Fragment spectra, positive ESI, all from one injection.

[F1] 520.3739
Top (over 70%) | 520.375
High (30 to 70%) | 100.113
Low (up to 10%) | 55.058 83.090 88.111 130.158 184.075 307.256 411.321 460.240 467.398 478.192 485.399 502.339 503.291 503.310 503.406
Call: Small ions: 130.158 C8H20N+, 100.113 C6H14N+. No formula scored well. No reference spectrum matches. Retention time: 199 s.

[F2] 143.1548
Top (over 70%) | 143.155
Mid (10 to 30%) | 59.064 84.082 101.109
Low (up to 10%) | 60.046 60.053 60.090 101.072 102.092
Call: Tentative composition C8H19N2+. The call may need more than this one scan. Retention time: 203 s.

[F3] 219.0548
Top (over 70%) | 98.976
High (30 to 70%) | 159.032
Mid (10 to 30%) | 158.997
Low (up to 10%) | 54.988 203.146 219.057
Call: Reads as metal adduct ion. Retention time: 203 s.

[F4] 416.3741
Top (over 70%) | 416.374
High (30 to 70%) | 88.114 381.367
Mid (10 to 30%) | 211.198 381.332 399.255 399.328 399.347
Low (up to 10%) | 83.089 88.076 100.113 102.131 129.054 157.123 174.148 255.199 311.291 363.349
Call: Tentative composition C24H50NO4+. This scan alone may not settle the call. Retention time: 204 s.

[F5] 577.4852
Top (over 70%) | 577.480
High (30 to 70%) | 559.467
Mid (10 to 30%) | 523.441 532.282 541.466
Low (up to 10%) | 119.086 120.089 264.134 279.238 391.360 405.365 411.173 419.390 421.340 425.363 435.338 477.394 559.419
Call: Tentative composition C36H65O5+. This scan alone may not settle the call. Retention time: 204 s.

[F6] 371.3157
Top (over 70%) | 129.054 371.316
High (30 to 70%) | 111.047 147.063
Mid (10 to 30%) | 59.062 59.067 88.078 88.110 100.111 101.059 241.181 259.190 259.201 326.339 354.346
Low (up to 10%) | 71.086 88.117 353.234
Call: Ion formula C22H43O4+; adduct and structure open. This scan alone may not settle the call. Retention time: 206 s.

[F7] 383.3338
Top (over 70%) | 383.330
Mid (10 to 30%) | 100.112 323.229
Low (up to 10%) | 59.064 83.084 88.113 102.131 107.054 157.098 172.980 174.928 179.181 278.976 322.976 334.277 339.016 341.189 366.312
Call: Small ions: 100.112 C6H14N+, 88.113 C5H14N+. No formula scored well. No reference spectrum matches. Retention time: 206 s.

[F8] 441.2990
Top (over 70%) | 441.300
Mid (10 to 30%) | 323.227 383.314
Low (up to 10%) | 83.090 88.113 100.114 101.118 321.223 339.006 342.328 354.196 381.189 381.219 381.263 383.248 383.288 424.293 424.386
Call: Tentative composition C23H46KO5+. This ion alone may not settle the call. Retention time: 206 s.

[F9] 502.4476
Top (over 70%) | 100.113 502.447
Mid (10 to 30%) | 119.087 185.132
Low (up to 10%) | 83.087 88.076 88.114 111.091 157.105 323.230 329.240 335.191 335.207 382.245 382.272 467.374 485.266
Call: Candidate ion formulas, none certain: C29H60NO5+ 0.67. Assuming C29H60NO5+: fragments: 185.132 C14H17+, 119.087 C9H11+, 83.087 C6H11+. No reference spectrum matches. Retention time: 207 s.

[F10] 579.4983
Top (over 70%) | 561.490 [C36H65O4+ (loss of H2O)] 579.498 [C36H67O5+ (precursor)]
Mid (10 to 30%) | 543.477 [C36H63O3+ (loss of 2 H2O)] 562.484
Low (up to 10%) | 109.102 279.234 305.252 391.357 401.345 405.373 [C27H49O2+ (loss of C9H18O3)] 407.368 519.328 519.367 525.467 [C36H61O2+ (loss of 3 H2O)] 534.275 544.390 562.236 562.376
Call: Tentative composition C36H67O5+. Retention time: 207 s.

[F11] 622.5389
Top (over 70%) | 622.537 [C38H72NO5+ (precursor)]
Mid (10 to 30%) | 100.113
Low (up to 10%) | 83.085 [C6H11+] 88.076 88.112 184.075 [C12H10NO+] 279.230 [C18H31O2+] 523.470 [C33H63O4+ (loss of C5H9NO)] 557.284 559.472 [C36H63O4+ (loss of C2H9NO)] 577.464 577.494 587.511 605.442 605.512 [C38H69O5+ (loss of NH3)]
Call: Tentative composition C38H72NO5+. This scan alone may not settle the call. Retention time: 207 s.

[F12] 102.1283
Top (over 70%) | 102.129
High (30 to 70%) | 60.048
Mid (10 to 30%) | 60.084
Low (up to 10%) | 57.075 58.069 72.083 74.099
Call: Tentative composition C6H16N+. Retention time: 208 s.

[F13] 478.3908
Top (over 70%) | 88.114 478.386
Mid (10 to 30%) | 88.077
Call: Tentative composition C29H52NO4+. This scan alone may not settle the call. Some main peaks are unassigned, so the spectrum may be mixed. Retention time: 209 s.

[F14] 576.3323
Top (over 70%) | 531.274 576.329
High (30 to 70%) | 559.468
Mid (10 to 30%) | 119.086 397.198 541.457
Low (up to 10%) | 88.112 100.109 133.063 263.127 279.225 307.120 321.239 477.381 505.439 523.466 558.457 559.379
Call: Mass differences fit C2H7N to 531.274. Small ions: 119.086 C9H11+. No formula scored well. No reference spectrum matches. Retention time: 210 s.

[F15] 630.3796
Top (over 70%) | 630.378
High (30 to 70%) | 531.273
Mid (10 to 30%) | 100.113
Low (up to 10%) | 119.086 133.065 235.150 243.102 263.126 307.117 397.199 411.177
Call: Small ions: 119.086 C9H11+, 100.113 C6H14N+. Candidate ion formulas, none certain: C39H52NO6+ 0.23. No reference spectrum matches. Retention time: 210 s.

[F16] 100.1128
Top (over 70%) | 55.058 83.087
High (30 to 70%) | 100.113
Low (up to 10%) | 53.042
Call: Ion formula C6H14N+; adduct and structure open. Retention time: 211 s.

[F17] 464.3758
Top (over 70%) | 464.374 [C28H50NO4+ (precursor)]
High (30 to 70%) | 74.098 [C4H12N+] 165.091 [C10H13O2+] 429.372
Mid (10 to 30%) | 429.088
Low (up to 10%) | 88.112 [C5H14N+] 100.113 205.117 341.015 365.174 381.222 411.329 446.378 447.088 447.111 447.282 447.349 447.395
Call: Tentative composition C28H50NO4+. This scan alone may not settle the call. Retention time: 213 s.

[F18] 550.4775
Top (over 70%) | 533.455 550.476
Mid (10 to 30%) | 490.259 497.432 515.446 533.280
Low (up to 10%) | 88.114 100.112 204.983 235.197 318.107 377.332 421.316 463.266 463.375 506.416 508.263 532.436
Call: Mass differences fit NH3 to 533.455. Small ions: 100.112 C6H14N+. No formula scored well. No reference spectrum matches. Retention time: 214 s.

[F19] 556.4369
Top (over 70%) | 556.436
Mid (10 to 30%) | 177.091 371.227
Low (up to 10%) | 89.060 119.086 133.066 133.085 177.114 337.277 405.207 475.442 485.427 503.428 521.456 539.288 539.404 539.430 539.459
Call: Small ions: 119.086 C9H11+, 89.060 C4H9O2+. No formula scored well. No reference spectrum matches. Retention time: 215 s.

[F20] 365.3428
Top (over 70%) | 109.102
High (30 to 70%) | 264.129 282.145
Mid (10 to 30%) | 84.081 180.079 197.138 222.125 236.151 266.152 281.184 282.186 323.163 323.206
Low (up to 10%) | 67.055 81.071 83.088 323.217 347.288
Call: Small ions: 109.102 C8H13+, 84.081 C5H10N+, 81.071 C6H9+, 67.055 C5H7+. No formula scored well. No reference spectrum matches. Retention time: 216 s.

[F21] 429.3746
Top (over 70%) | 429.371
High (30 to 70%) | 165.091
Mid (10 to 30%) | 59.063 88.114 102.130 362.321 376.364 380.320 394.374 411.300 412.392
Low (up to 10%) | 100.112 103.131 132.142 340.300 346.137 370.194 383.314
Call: Ion formula C29H49O2+; adduct and structure open. This scan alone may not settle the call. Retention time: 217 s.

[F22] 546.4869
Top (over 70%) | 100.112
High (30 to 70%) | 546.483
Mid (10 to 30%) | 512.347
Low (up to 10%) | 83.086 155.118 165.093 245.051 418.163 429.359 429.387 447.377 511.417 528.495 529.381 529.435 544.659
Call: Small ions: 100.112 C6H14N+, 83.086 C6H11+. No formula scored well. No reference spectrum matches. Retention time: 218 s.

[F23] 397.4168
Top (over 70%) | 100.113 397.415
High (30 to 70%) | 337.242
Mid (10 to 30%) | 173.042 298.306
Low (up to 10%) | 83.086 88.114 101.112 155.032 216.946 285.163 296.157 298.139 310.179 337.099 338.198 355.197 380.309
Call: Small ions: 100.113 C6H14N+, 88.114 C5H14N+, 83.086 C6H11+. No formula scored well. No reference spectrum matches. Retention time: 220 s.

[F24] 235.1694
Top (over 70%) | 235.171 [C15H23O2+ (precursor)]
Mid (10 to 30%) | 179.105 [C11H15O2+ (piece *c1cc(C=O)cc(C(C)(C)C)c1O)]
Low (up to 10%) | 57.071 [C4H9+ (piece *C(C)(C)C)] 57.077 98.973 100.104 100.118 123.047 134.072 152.119 163.075 [C10H11O2+ (loss of C5H12)] 218.107
Call: Likely 3,5-Ditert-butyl-4-hydroxybenzaldehyde, CC(C)(C)c1cc(C=O)cc(C(C)(C)C)c1O (C15H22O2, [M+H]+). This scan alone may not settle the call. Retention time: 221 s.
Ranked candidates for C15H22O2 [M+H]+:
  3,5-Ditert-butyl-4-hydroxybenzaldehyde, CC(C)(C)c1cc(C=O)cc(C(C)(C)C)c1O 80%
  3,5-Di-tert-butylsalicylaldehyde, CC(C)(C)c1cc(C=O)c(O)c(C(C)(C)C)c1 5%
  none of these 15%

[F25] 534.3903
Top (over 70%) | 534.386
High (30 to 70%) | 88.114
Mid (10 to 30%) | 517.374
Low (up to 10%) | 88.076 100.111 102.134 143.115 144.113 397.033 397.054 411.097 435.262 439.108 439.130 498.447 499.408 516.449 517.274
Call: Small ions: 100.111 C6H14N+, 88.076 C4H10NO+. No formula scored well. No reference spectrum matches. Retention time: 222 s.

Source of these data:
Species: Homo sapiens
Treatment: rest
Method: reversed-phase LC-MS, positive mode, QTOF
Material: plasma
Clinical group: scleroderma with PAH
Study: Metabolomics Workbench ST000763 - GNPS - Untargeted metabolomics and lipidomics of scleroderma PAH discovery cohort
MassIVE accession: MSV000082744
